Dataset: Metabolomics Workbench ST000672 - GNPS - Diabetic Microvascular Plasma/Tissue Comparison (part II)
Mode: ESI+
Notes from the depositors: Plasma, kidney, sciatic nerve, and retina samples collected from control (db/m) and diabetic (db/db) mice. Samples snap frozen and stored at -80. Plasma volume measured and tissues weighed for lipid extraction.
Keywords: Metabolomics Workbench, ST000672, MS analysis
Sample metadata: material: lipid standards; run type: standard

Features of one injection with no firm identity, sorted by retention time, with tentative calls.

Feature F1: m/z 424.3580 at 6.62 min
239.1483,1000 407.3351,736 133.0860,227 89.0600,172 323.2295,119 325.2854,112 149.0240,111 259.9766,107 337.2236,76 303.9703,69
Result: Neutral losses: NH3 to 407.3351. By mass alone: 89.0600 C4H9O2+. Possible markers: 89.0600 (polyethylene glycol unit).

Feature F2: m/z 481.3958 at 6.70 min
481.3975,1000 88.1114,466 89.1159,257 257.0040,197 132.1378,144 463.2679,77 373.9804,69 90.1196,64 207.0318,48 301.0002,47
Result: By mass alone: 132.1378 C7H18NO+, 88.1114 C5H14N+.

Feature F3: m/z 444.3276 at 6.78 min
427.3823,1000 427.3071,893(C24H43O6+ loss of NH3) 315.1777,700(C16H27O6+ loss of C8H19N) 185.1189,645(C10H17O3+) 444.3314,530(C24H46NO6+ (precursor)) 139.1142,218 121.0664,195(C8H9O+) 165.0937,186 297.2457,185 315.2602,173
Result: Best ion formula, uncertain: C24H46NO6+. The call may need more than this one scan.
Structure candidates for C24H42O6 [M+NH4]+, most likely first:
- CC(C)(C)CC(C)(C)c1ccc(OCCOCCOCCOCCOCCO)cc1, p=0.39
- other, p=0.61

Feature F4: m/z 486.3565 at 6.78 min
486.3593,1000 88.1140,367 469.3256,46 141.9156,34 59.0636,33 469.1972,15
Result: Best ion formula, uncertain: C28H49NNaO4+. Another ion of the same compound would help confirm this.

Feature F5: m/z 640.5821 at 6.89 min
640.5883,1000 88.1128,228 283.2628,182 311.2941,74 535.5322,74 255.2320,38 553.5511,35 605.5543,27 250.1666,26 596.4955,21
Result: By mass alone: 88.1128 C5H14N+. Tentative formulas, best first: C39H78NO5+ (73% of fragment height).

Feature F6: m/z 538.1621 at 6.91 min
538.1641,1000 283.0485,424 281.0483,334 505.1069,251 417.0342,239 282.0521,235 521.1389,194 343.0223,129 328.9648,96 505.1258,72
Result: Neutral losses: NH3 to 521.1389. Tentative formulas, best first: C27H28N3O7S+ (75% of fragment height).

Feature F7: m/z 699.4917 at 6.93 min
699.4908,1000(C37H73NaO8P+ (precursor)) 601.5131,224(C37H70NaO4+ loss of H3PO4) 579.5359,194(C35H72NaO4+ loss of C2HO4P) 447.2392,10
Result: C37H73NaO8P+; most likely C37H73O8P as [M+Na]+. No structure assigned. Likely class: Glycerophospholipids. This scan alone may not settle the call.

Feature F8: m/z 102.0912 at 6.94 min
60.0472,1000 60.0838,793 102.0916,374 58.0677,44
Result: Best ion formula, uncertain: C5H12NO+.

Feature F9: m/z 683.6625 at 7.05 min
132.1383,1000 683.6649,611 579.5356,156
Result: By mass alone: 132.1383 C7H18NO+. Tentative formulas, best first: C42H87N2O4+ (64% of fragment height).

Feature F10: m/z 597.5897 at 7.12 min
534.5246,1000(C35H68NO2+ loss of C2H9NO) 264.2690,484(C18H34N+) 552.5350,321(C35H70NO3+ loss of C2H7N) 516.5132,95(C35H66NO+ loss of C2H11NO2) 597.5933,78(C37H77N2O3+ (precursor)) 282.2798,68(C18H36NO+)
Result: Likely the lipid Cer 37:1;O2 (C37H73NO3, [M+NH4]+).

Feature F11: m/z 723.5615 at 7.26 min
582.5430,1000(C36H72NO4+ loss of C2H8NO4P) 723.5604,746(C38H80N2O8P+ (precursor)) 580.5391,224 581.5400,179
Result: Best ion formula, uncertain: C38H80N2O8P+. Another ion of the same compound would help confirm this.

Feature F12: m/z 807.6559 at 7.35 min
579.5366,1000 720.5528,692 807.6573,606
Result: Tentatively the lipid HexCer 42:3;O3 (C48H89NO9, [M+H-H2O]+). What was isolated is the M+1 isotope of that ion.

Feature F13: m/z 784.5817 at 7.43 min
784.5816,1000(C42H84NNaO8P+ (precursor)) 725.5087,179(C39H75NaO8P+ loss of C3H9N) 601.5167,102 579.5341,48 146.9818,22(C2H5NaO4P+) 782.0795,9
Result: Best ion formula, uncertain: C42H84NNaO8P+. Likely class: Glycerophospholipids.

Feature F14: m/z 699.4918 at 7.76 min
699.4965,1000(C37H73NaO8P+ (precursor)) 601.5176,294(C37H70NaO4+ loss of H3PO4) 579.5380,234(C35H72NaO4+ loss of C2HO4P)
Result: Likely the lipid PA 34:0 (C37H73O8P, [M+Na]+). Another ion of the same compound would help confirm this.

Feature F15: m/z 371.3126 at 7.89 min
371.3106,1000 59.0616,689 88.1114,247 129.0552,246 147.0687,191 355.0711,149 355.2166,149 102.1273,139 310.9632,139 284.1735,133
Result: By mass alone: 102.1273 C6H16N+, 88.1114 C5H14N+, 59.0616 C2H7N2+.

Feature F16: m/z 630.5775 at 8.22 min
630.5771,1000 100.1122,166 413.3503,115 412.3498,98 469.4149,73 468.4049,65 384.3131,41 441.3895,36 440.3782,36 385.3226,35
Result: Composition C39H77NNaO3+; not identified further. Another ion of the same compound would help confirm this.

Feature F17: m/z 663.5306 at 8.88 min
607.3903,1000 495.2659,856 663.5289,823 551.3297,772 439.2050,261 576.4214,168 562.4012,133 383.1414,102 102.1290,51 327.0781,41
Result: Composition C39H76KO5+; not identified further. Another ion of the same compound would help confirm this.

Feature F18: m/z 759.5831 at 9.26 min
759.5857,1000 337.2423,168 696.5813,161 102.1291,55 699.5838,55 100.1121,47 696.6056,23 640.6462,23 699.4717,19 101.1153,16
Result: By mass alone: 102.1291 C6H16N+, 100.1121 C6H14N+. Tentative formulas, best first: C43H80N2NaO7+ (81% of fragment height).

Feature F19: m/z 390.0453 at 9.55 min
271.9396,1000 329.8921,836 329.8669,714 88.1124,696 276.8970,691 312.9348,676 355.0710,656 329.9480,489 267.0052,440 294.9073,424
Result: By mass alone: 88.1124 C5H14N+.

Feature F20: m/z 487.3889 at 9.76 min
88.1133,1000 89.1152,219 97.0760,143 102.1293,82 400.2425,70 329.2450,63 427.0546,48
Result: By mass alone: 102.1293 C6H16N+, 88.1133 C5H14N+. Tentative formulas, best first: C30H51N2O3+ (67% of fragment height).

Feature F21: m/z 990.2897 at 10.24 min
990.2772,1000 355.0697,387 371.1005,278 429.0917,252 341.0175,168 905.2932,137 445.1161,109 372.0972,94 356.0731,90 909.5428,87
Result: Likely siloxane background ion.

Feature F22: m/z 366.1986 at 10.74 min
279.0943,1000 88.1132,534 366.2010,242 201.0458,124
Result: Tentative formulas, best first: C22H28N3S+ (79% of fragment height). Assuming C22H28N3S+: fragment formulas: 279.0943 C17H15N2S+, 88.1132 C5H14N+.

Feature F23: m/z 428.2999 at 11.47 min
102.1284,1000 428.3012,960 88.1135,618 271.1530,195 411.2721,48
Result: Tentative formulas, best first: C23H42NO6+ (62% of fragment height). Assuming C23H42NO6+: peaks explained: 411.2721 C23H39O6+, 271.1530 C14H23O5+.

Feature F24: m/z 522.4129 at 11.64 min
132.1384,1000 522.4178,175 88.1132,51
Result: Tentative formulas, best first: C31H56NO5+ (84% of fragment height). Assuming C31H56NO5+: peaks explained: 132.1384 C7H18NO+, 88.1132 C5H14N+.

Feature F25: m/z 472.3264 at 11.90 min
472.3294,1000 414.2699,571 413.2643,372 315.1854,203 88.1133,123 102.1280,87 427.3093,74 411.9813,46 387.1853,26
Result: Neutral losses: CH3NO to 427.3093. By mass alone: 102.1280 C6H16N+, 88.1133 C5H14N+.

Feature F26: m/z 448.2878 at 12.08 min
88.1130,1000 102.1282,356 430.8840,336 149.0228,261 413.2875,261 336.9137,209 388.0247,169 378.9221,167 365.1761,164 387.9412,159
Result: By mass alone: 102.1282 C6H16N+, 88.1130 C5H14N+.

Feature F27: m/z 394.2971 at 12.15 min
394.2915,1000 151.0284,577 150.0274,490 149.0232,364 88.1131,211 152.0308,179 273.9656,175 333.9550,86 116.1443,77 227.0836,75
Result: By mass alone: 116.1443 C7H18N+, 88.1131 C5H14N+.

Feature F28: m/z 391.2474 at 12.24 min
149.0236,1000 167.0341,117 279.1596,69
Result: Tentative formulas, best first: C23H35O5+ (87% of fragment height).

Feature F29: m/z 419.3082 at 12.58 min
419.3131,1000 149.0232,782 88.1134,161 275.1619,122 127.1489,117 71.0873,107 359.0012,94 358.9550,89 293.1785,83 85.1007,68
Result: By mass alone: 127.1489 C9H19+, 88.1134 C5H14N+, 85.1007 C6H13+.

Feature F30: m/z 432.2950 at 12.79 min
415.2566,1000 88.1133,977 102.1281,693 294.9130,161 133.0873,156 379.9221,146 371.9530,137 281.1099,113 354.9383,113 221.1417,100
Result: By mass alone: 102.1281 C6H16N+, 88.1133 C5H14N+. Tentative formulas, best first: C22H42NO7+ (46% of fragment height).

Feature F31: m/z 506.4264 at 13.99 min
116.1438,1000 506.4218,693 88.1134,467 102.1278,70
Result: By mass alone: 116.1438 C7H18N+, 102.1278 C6H16N+, 88.1134 C5H14N+.

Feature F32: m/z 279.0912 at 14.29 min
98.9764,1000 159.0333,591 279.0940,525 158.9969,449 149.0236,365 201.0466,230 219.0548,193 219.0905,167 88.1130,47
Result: Likely metal adduct ion.

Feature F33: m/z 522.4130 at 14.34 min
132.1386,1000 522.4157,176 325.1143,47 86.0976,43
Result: Tentative formulas, best first: C31H56NO5+ (73% of fragment height). Assuming C31H56NO5+: main product ions: 132.1386 C7H18NO+, 86.0976 C5H12N+.

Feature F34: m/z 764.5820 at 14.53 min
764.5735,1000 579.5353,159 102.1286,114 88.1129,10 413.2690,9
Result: By mass alone: 102.1286 C6H16N+, 88.1129 C5H14N+.
